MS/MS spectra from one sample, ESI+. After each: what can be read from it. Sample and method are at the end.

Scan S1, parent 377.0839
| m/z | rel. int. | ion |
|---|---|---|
| 163.037 | 111 | C7H8NaO3+ |
| 185.040 | 59 |  |
| 195.088 | 54 |  |
| 197.037 | 100 |  |
| 215.051 | 177 |  |
| 331.080 | 89 | C15H16NaO7+ |
| 359.073 | 157 | C16H16NaO8+ |
| 377.086 | 999 | C16H18NaO9+ (precursor) |
Assignment: Composition C16H18NaO9+; not identified further. A better scan would help confirm this. (p = 0.97). RT 121 s.

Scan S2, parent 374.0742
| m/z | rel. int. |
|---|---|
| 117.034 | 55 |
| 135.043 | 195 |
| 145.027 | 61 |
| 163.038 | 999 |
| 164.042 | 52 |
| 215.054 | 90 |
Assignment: No formula scored well. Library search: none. RT 129 s.

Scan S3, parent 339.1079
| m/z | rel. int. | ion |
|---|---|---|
| 119.049 | 120 | C8H7O+ |
| 147.044 | 999 | C9H7O2+ |
| 148.048 | 114 |  |
| 163.038 | 59 | C9H7O3+ |
Assignment: Tentatively 4-P-Coumaroylquinic acid, O=C(C=Cc1ccc(O)cc1)OC1C(O)CC(O)(C(=O)O)CC1O or a related isomer (C16H18O8, [M+H]+). (p = 0.58). RT 190 s.
Candidates for C16H18O8 [M+H]+, with the chance of each: O=C(C=Cc1ccc(O)cc1)OC1CC(O)(C(=O)O)CC(O)C1O (30%); 4-P-Coumaroylquinic acid, O=C(C=Cc1ccc(O)cc1)OC1C(O)CC(O)(C(=O)O)CC1O (12%); something else (58%)

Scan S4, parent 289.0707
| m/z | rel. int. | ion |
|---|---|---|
| 121.027 | 34 |  |
| 139.039 | 999 | C7H7O3+ |
| 153.017 | 85 |  |
| 163.040 | 132 |  |
| 177.054 | 37 |  |
| 205.048 | 75 |  |
| 208.972 | 36 |  |
| 226.987 | 44 |  |
| 244.994 | 52 |  |
| 263.006 | 186 |  |
| 289.074 | 48 | C15H13O6+ (precursor) |
Assignment: [M+H]+ of C15H12O6; best candidate, uncertain: Dihydrokaempferol, O=C1c2c(O)cc(O)cc2OC(c2ccc(O)cc2)C1O. Class: Flavonoids. A better scan would help confirm this. (p = 0.70). RT 194 s.
Candidates for C15H12O6 [M+H]+, with the chance of each: Dihydrokaempferol, O=C1c2c(O)cc(O)cc2OC(c2ccc(O)cc2)C1O (70%); something else (30%)

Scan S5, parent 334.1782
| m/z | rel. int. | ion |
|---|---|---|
| 81.071 | 58 | C6H9+ |
| 115.038 | 97 | C5H7O3+ |
| 120.058 | 999 | C5H11ClN+ |
| 121.058 | 60 |  |
| 122.055 | 349 |  |
| 123.116 | 228 | C9H15+ |
| 146.066 | 67 |  |
| 153.014 | 51 |  |
| 163.039 | 70 |  |
| 334.177 | 63 | C16H29ClNO4+ (precursor) |
Assignment: Likely formula C16H28ClNO4 ([M+H]+, ion C16H29ClNO4+). (p = 0.74). RT 211 s.
Candidates for C16H28ClNO4 [M+H]+, with the chance of each: CC1(C)CC(OC(=O)CCCC(=O)O)CC(C)(C)N1CCCl (in silico) (14%); something else (86%)

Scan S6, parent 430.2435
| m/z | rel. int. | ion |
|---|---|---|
| 81.072 | 37 |  |
| 99.044 | 33 |  |
| 102.093 | 48 |  |
| 115.038 | 135 | C5H7O3+ (piece *C(=O)CCC(=O)OC) |
| 123.117 | 132 | C9H15+ |
| 124.121 | 35 |  |
| 159.065 | 302 | C7H11O4+ (piece *CCOC(=O)CCC(=O)OC) |
| 176.092 | 33 |  |
| 216.122 | 999 | C10H18NO4+ |
| 217.125 | 96 |  |
| 242.137 | 76 |  |
| 430.241 | 97 | C21H36NO8+ (precursor) |
Assignment: Likely COC(=O)CCC(=O)OCCN1C(C)(C)CC(OC(=O)CCC(=O)OC)CC1(C)C (C21H35NO8, [M+H]+). Class: Carboxylic acids and derivatives. (p = 0.78). RT 234 s.
Candidates for C21H35NO8 [M+H]+, with the chance of each: COC(=O)CCC(=O)OCCN1C(C)(C)CC(OC(=O)CCC(=O)OC)CC1(C)C (78%); something else (22%)

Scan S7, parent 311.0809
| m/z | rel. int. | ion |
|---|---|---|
| 92.050 | 92 | C6H6N+ (piece *c1ccc(N)cc1) |
| 108.045 | 386 | C6H6NO+ |
| 141.051 | 32 |  |
| 154.061 | 105 | C6H8N3O2+ (piece *Nc1cc(OC)nc(OC)n1) |
| 155.068 | 83 |  |
| 156.011 | 393 | C6H6NO2S+ (piece *S(=O)(=O)c1ccc(N)cc1) |
| 156.077 | 999 | C6H10N3O2+ (piece *Nc1cc(OC)nc(OC)n1) |
| 157.080 | 70 |  |
| 173.059 | 76 |  |
| 218.023 | 85 | C6H8N3O4S+ (piece *S(=O)(=O)Nc1cc(OC)nc(OC)n1) |
| 230.080 | 48 |  |
| 245.103 | 123 | C12H13N4O2+ |
| 311.080 | 160 | C12H15N4O4S+ (precursor) |
Assignment: Likely Sulfadimethoxine, COc1cc(NS(=O)(=O)c2ccc(N)cc2)nc(OC)n1 (C12H14N4O4S, [M+H]+). Class: Benzene and substituted derivatives. (p = 0.79). RT 262 s.
Candidates for C12H14N4O4S [M+H]+, with the chance of each: Sulfadimethoxine, COc1cc(NS(=O)(=O)c2ccc(N)cc2)nc(OC)n1 (79%); sulphamoprine, COc1cc(OC)nc(NS(=O)(=O)c2ccc(N)cc2)n1 (9%); Sulfadoxine, COc1ncnc(NS(=O)(=O)c2ccc(N)cc2)c1OC (5%); something else (7%)

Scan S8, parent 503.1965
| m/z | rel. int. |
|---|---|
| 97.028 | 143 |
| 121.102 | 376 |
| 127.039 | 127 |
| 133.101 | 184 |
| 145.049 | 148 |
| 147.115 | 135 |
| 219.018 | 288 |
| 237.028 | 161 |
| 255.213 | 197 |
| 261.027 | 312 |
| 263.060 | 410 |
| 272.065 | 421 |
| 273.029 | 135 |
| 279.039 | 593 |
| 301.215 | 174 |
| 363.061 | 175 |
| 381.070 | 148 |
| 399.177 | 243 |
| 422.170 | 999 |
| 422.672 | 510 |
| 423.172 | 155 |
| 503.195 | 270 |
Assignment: Fragments with one fitting formula: 133.101 C10H13+, 127.039 C6H7O3+, 97.028 C5H5O2+. No formula scored well. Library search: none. RT 290 s.

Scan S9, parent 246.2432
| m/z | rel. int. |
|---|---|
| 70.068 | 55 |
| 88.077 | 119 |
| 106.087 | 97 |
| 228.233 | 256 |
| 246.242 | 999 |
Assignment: Ion formula probably C14H32NO2+. A better scan would help confirm this. RT 304 s.

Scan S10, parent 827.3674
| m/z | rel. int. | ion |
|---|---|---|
| 163.036 | 29 | C7H8NaO3+ |
| 319.226 | 28 | C20H31O3+ |
| 827.370 | 999 | C38H60NaO18+ (precursor) |
Assignment: Likely formula C38H60O18 ([M+Na]+, ion C38H60NaO18+). Class: Prenol lipids. A better scan would help confirm this. (p = 0.70). RT 317 s.
Candidates for C38H60O18 [M+Na]+, with the chance of each: Rebaudioside B, C=C1CC23CCC4C(C)(C(=O)O)CCCC4(C)C2CCC1(OC1OC(CO)C(O)C(OC2OC(CO)C(O)C(O)C2O)C1OC1OC(CO)C(O)C(O)C1O)C3 (22%); C=C1CC23CCC4C(C)(C(=O)O)CCCC4(C)C2CCC1(OC1OC(CO)C(OC2OC(CO)C(O)C(O)C2O)C(O)C1OC1OC(CO)C(O)C(O)C1O)C3 (4%); C=C1CC23CCC4C(C)(C(=O)O)CCCC4(C)C2CCC1(OC1OC(CO)C(O)C(O)C1OC1OC(CO)C(O)C(OC2OC(CO)C(O)C(O)C2O)C1O)C3 (3%); something else (71%)

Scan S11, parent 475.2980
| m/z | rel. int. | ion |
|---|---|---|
| 145.050 | 54 |  |
| 251.045 | 783 |  |
| 252.049 | 258 |  |
| 307.110 | 999 | C16H20O4P+ |
| 308.114 | 321 |  |
| 363.172 | 930 | C20H28O4P+ |
| 364.176 | 190 |  |
Assignment: Likely formula C28H43O4P ([M+H]+, ion C28H44O4P+). (p = 0.90). RT 496 s.
Candidates for C28H43O4P [M+H]+, with the chance of each: bis(2,4-ditert-butylphenyl) hydrogen phosphate, CC(C)(C)c1ccc(OP(=O)(O)Oc2ccc(C(C)(C)C)cc2C(C)(C)C)c(C(C)(C)C)c1 (30%); bis(2,6-ditert-butylphenyl) hydrogen phosphate, CC(C)(C)c1cccc(C(C)(C)C)c1OP(=O)(O)Oc1c(C(C)(C)C)cccc1C(C)(C)C (7%); CC(C)(C)CC(C)(C)c1ccc(OP(=O)(O)Oc2ccc(C(C)(C)CC(C)(C)C)cc2)cc1 (4%); bis(3,5-ditert-butylphenyl) hydrogen phosphate, CC(C)(C)c1cc(OP(=O)(O)Oc2cc(C(C)(C)C)cc(C(C)(C)C)c2)cc(C(C)(C)C)c1 (3%); something else (56%)

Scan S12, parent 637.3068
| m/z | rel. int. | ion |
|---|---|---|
| 147.114 | 58 |  |
| 239.043 | 53 |  |
| 337.024 | 260 | C11H15O8P2+ |
| 393.086 | 370 | C15H23O8P2+ |
| 394.091 | 75 |  |
| 469.121 | 66 |  |
| 525.178 | 270 | C25H35O8P2+ |
| 526.183 | 90 |  |
| 581.242 | 999 | C29H43O8P2+ |
| 582.243 | 332 |  |
| 583.251 | 89 |  |
| 637.305 | 392 | C33H51O8P2+ (precursor) |
Assignment: Ion formula probably C33H51O8P2+. (p = 0.58). RT 526 s.
Candidates for C33H50O8P2 [M+H]+, with the chance of each: CC(C)(C)c1ccc(OP2(=O)OCC3(CO2)COP(=O)(Oc2ccc(C(C)(C)C)cc2C(C)(C)C)OC3)c(C(C)(C)C)c1 (47%); something else (53%)

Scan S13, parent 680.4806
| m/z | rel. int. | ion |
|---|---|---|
| 439.204 | 185 | C26H32O4P+ |
| 452.288 | 123 |  |
| 475.284 | 108 |  |
| 481.301 | 98 |  |
| 495.265 | 916 | C30H40O4P+ |
| 496.276 | 162 |  |
| 551.327 | 944 | C34H48O4P+ |
| 552.329 | 413 |  |
| 607.392 | 999 | C38H56O4P+ |
| 608.396 | 454 |  |
| 663.450 | 619 |  |
| 664.452 | 285 |  |
| 677.404 | 199 |  |
| 677.467 | 150 |  |
Assignment: Likely Tris(2,4-di-tert-butylphenyl)phosphate, CC(C)(C)c1ccc(OP(=O)(Oc2ccc(C(C)(C)C)cc2C(C)(C)C)Oc2ccc(C(C)(C)C)cc2C(C)(C)C)c(C(C)(C)C)c1 (C42H63O4P, [M+NH4]+). Class: Organic phosphoric acids and derivatives. (p = 0.79). RT 708 s.
Candidates for C42H63O4P [M+NH4]+, with the chance of each: Tris(2,4-di-tert-butylphenyl)phosphate, CC(C)(C)c1ccc(OP(=O)(Oc2ccc(C(C)(C)C)cc2C(C)(C)C)Oc2ccc(C(C)(C)C)cc2C(C)(C)C)c(C(C)(C)C)c1 (79%); something else (21%)

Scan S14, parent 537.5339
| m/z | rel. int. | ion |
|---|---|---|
| 281.295 | 141 | C18H37N2+ |
| 282.280 | 999 | C18H36NO+ |
| 283.282 | 195 |  |
| 299.305 | 172 | C18H39N2O+ |
| 300.311 | 35 |  |
| 537.537 | 37 | C34H69N2O2+ (precursor) |
Assignment: Tentatively N-[2-(hexadecanoylamino)ethyl]hexadecanamide, CCCCCCCCCCCCCCCC(=O)NCCNC(=O)CCCCCCCCCCCCCCC or a related isomer (C34H68N2O2, [M+H]+). Class: Fatty Acyls. (p = 0.68). RT 718 s.
Candidates for C34H68N2O2 [M+H]+, with the chance of each: N-[2-(hexadecanoylamino)ethyl]hexadecanamide, CCCCCCCCCCCCCCCC(=O)NCCNC(=O)CCCCCCCCCCCCCCC (68%); something else (32%)

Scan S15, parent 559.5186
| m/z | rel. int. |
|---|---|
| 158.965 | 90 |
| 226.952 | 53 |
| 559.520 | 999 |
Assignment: Reads as inorganic or metal-containing ion. A better scan would help confirm this. (p = 0.70). RT 750 s.

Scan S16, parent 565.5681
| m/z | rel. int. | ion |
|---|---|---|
| 80.947 | 62 |  |
| 135.004 | 51 |  |
| 226.950 | 57 |  |
| 281.293 | 246 |  |
| 282.279 | 976 | C18H36NO+ |
| 283.283 | 297 |  |
| 299.306 | 352 | C18H39N2O+ |
| 300.309 | 106 |  |
| 309.328 | 119 |  |
| 310.310 | 999 | C20H40NO+ |
| 311.315 | 350 |  |
| 312.319 | 56 |  |
| 327.338 | 269 | C20H43N2O+ |
| 563.365 | 62 |  |
| 565.564 | 106 | C36H73N2O2+ (precursor) |
Assignment: Tentatively N-[2-(hexadecanoylamino)ethyl]octadecanamide, CCCCCCCCCCCCCCCCCC(=O)NCCNC(=O)CCCCCCCCCCCCCCC or a related isomer (C36H72N2O2, [M+H]+). A better scan would help confirm this. (p = 0.69). RT 785 s.
Candidates for C36H72N2O2 [M+H]+, with the chance of each: N-[2-(hexadecanoylamino)ethyl]octadecanamide, CCCCCCCCCCCCCCCCCC(=O)NCCNC(=O)CCCCCCCCCCCCCCC (69%); something else (31%)

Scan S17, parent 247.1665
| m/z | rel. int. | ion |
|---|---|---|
| 107.060 | 78 | C6H7N2+ |
| 124.087 | 999 | C6H10N3+ |
| 125.091 | 73 |  |
| 148.087 | 311 | C8H10N3+ |
| 149.088 | 36 |  |
| 165.114 | 103 | C8H13N4+ |
Assignment: Ion formula probably C12H19N6+. (p = 0.74). RT 790 s.

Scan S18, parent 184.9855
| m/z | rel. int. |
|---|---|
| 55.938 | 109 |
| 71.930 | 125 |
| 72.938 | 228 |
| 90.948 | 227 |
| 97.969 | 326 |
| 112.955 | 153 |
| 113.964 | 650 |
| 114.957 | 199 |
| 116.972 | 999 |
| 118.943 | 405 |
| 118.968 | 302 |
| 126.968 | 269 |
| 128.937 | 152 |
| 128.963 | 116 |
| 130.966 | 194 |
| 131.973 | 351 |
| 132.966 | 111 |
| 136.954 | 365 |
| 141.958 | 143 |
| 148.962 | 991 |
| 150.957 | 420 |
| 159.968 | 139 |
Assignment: Reads as inorganic or metal-containing ion. (p = 0.80). RT 797 s.

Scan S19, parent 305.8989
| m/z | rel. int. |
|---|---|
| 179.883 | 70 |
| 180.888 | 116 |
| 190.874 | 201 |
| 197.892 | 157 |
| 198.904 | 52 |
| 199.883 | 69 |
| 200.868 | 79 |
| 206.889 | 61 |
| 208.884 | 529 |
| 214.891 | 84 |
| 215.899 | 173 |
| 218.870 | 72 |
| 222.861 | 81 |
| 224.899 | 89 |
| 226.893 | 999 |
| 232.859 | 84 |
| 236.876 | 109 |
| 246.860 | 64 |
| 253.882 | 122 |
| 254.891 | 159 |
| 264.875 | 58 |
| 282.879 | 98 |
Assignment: Reads as inorganic or metal-containing ion. (p = 0.80). RT 798 s.

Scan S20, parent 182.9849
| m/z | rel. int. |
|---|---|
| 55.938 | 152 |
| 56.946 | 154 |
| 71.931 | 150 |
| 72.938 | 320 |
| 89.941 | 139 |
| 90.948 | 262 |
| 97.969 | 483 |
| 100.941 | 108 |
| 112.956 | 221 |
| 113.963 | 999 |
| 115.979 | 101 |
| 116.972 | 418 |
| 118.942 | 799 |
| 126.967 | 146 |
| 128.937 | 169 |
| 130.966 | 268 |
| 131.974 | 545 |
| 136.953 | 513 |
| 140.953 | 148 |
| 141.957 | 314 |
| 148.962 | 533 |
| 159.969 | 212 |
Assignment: Reads as inorganic or metal-containing ion. (p = 0.80). RT 800 s.

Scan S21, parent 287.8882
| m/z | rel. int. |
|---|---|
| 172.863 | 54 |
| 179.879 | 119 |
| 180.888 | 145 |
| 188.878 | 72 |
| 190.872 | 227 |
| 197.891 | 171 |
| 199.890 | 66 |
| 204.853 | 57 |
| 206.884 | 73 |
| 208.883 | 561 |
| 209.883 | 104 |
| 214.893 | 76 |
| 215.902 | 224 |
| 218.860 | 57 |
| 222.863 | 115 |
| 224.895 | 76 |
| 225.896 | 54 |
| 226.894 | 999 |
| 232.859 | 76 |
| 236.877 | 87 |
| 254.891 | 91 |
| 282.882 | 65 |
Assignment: Reads as inorganic or metal-containing ion. (p = 0.80). RT 801 s.

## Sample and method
Source given for the study: food metagenome
Mass spectrometer: maXis
Extract: ethanol
Method: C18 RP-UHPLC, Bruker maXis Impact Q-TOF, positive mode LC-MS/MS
Material: food and beverage
Dataset: Global Foodomics dataset 3500
Tags: food
MassIVE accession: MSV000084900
